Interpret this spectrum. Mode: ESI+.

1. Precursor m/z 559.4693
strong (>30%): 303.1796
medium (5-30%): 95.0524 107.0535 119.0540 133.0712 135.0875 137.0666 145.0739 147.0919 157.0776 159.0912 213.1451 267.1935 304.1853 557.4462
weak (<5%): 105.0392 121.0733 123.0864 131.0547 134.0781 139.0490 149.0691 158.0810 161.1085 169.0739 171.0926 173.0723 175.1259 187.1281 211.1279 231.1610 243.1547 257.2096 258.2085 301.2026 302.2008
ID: Formula candidates: C31H63N2O6+, score 0.15. Low-mass fragments fit 159.0912 C10H11N2+, 147.0919 C9H11N2+. Retention 10.5 min.

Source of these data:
Species: Sarcophyton glaucum
Instrument: maXis
Sample metadata: strain: S. glaucum clade D; latitude and longitude as deposited: 7.18 N, 134.36 E; setting: Wonder Channel; extract: dichloromethane-methanol (1:1); method: C18 reverse phase, ESI positive, maXis; material: soft coral crude extract
Data set: Sarcophyton coral samples from Palau
